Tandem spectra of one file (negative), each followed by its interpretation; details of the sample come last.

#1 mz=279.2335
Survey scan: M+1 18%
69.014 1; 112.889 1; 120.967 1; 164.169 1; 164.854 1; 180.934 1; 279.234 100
Tentative composition C18H31O2-. May be an in-source fragment. Eluted at 12.5 min. CE 40.

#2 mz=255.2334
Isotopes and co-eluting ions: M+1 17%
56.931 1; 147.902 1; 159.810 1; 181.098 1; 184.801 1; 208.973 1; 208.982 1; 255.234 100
Tentative composition C16H31O2-. May be an in-source fragment. Eluted at 12.5 min. CE 40.

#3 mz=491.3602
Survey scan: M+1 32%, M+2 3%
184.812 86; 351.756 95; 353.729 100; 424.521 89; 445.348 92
Tentative composition C26H51O8-. Much of the strong signal is not assigned to this ion. Eluted at 12.5 min. CE 40.

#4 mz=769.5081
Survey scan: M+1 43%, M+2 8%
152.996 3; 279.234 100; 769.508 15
Ion C42H74O10P-, likely [M-H]- of C42H75O10P; structure open. Class: Glycerophospholipids. Eluted at 12.5 min. CE 40.
Peak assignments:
- 769.508 = precursor
- 279.234 = C18H31O2-

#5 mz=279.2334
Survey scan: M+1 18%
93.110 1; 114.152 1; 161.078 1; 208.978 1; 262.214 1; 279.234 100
Tentative composition C18H31O2-. May be an in-source fragment. Eluted at 12.5 min. CE 40.

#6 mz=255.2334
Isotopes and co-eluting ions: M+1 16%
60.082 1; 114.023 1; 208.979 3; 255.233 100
Tentative composition C16H31O2-. May be an in-source fragment. Eluted at 12.6 min. CE 40.

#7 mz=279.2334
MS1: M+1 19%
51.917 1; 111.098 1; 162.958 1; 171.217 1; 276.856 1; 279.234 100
Tentative composition C18H31O2-. May be an in-source fragment. Eluted at 12.6 min. CE 40.

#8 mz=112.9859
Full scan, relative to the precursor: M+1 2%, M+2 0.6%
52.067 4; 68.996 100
[M-H]- of C2HF3O2; best candidate, uncertain: Trifluoroacetic acid, O=C(O)C(F)(F)F. Class: Carboxylic acids and derivatives. A better scan would help confirm this. Eluted at 12.6 min. CE 40.
Peak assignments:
- 68.996 = CF3-
Structure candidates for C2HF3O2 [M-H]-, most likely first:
- Trifluoroacetic acid, O=C(O)C(F)(F)F 51%
- 2,2-difluoro-2-hydroxyacetyl fluoride, O=C(F)C(O)(F)F 7%
- 3,3,4-trifluorodioxetane, FC1OOC1(F)F 3%
- not listed 39%

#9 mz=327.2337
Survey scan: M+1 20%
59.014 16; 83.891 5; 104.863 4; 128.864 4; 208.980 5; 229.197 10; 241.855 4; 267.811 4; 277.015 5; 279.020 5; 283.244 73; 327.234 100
Losses from the precursor: CO2 to 283.244. Ranked ion formulas (unconfirmed): C22H31O2- (score 0.76, explains 48%). If right, neutral C22H32O2, [M-H]-. Assuming C22H31O2-: fragments: 283.244 C21H31-, 229.197 C17H25-, 59.014 C2H3O2-. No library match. Eluted at 12.6 min. CE 40.

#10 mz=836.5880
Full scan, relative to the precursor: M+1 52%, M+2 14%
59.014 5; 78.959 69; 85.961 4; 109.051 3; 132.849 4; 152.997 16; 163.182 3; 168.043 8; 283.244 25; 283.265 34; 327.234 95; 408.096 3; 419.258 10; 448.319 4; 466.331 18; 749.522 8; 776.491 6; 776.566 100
Composition C47H83NO9P-; not identified further. Class: Glycerophospholipids. Eluted at 12.6 min. CE 40.
Peak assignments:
- 448.319 = C23H47NO5P-
- 283.265 = C18H35O2-
- 283.244 = C21H31-
- 168.043 = C4H11NO4P-
- 152.997 = C3H6O5P-
- 78.959 = O3P-
- 59.014 = C2H3O2-

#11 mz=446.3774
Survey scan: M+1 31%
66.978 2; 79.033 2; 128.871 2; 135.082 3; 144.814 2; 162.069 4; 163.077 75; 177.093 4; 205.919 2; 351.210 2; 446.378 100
Ranked ion formulas (unconfirmed): C27H48N3O2- (score 0.47, explains 62%); C25H53NO3P- (score 0.17, explains 68%). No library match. Eluted at 12.7 min. CE 40.

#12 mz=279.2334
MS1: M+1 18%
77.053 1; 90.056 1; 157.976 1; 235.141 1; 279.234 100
Tentative composition C18H31O2-. May be an in-source fragment. Eluted at 12.7 min. CE 40.

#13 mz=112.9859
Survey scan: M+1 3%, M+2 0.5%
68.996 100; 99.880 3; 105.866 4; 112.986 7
[M-H]- of C2HF3O2; best candidate, uncertain: Trifluoroacetic acid, O=C(O)C(F)(F)F. Class: Carboxylic acids and derivatives. Eluted at 12.7 min. CE 40.
Peak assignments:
- 112.986 = precursor
- 68.996 = CF3-
Structure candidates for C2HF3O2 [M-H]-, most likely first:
- Trifluoroacetic acid, O=C(O)C(F)(F)F 56%
- 2,2-difluoro-2-hydroxyacetyl fluoride, O=C(F)C(O)(F)F 9%
- 3,3,4-trifluorodioxetane, FC1OOC1(F)F 4%
- not listed 31%

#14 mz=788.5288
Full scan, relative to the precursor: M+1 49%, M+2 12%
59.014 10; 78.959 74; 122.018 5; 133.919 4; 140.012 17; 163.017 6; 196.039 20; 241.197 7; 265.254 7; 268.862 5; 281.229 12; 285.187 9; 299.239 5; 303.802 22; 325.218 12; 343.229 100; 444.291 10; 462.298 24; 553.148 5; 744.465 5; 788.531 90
Likely the lipid PE O-40:8;O (C45H76NO8P, [M-H]-). Eluted at 12.7 min. CE 40.
Peak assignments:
- 788.531 = precursor
- 744.465 = C42H67NO8P-
- 462.298 = C23H45NO6P-
- 444.291 = C23H43NO5P-
- 299.239 = C21H31O-
- 281.229 = C21H29-
- 265.254 = C18H33O-
- 241.197 = C18H25-
- 196.039 = C5H11NO5P-
- 163.017 = C5H8O4P-
- 140.012 = C2H7NO4P-
- 78.959 = O3P-
- 59.014 = C2H3O2-

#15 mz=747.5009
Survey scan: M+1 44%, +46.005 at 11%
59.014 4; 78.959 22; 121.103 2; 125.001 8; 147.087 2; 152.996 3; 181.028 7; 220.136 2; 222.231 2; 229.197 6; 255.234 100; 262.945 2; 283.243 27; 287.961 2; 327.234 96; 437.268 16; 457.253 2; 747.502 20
Ion C43H72O8P-, likely [M-H]- of C43H73O8P; structure open. Class: Glycerophospholipids. Eluted at 12.7 min. CE 40.
Peak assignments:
- 747.502 = precursor
- 283.243 = C21H31-
- 255.234 = C16H31O2-
- 229.197 = C17H25-
- 181.028 = C5H10O5P-
- 125.001 = C2H6O4P-
- 78.959 = O3P-
- 59.014 = C2H3O2-
Structure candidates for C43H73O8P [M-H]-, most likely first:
- CCC=CCC=CCC=CCC=CCC=CCC=CCCC(=O)OC(COC(=O)CCCCCCCCCCCCCCC)COP(=O)(O)OCC 30%
- CCC=CCC=CCC=CCC=CCC=CCCCC(=O)OC(COC(=O)CCCCCCCC=CCCCCCCCC)COP(=O)(O)OCC 12%
- CCC=CCC=CCC=CCC=CCC=CCC=CCCC(=O)OCC(COP(=O)(O)OCC)OC(=O)CCCCCCCCCCCCCCC (in silico) 4%
- not listed 54%

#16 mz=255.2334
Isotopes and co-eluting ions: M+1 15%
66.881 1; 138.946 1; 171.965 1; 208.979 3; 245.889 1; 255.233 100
Tentative composition C16H31O2-. May be an in-source fragment. Eluted at 12.7 min. CE 40.

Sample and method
Sample origin: Homo sapiens
Acquired on: Thermo Q Exactive HF-X Orbitrap
Preparation in this study: Cells extracted with methanol:acetonitrile:water (2:2:1), dried, reconstituted in 50% methanol; UPLC BEH C18, positive and negative ESI, Q Exactive HF-X, full scan 70-1050 m/z with data-dependent MS/MS.
This injection: material: monocytes (cultured cells); method: reversed phase C18, negative mode; treatment: beta-glucan plus physiologic carbon sources; sample source: Cultured cells
Project: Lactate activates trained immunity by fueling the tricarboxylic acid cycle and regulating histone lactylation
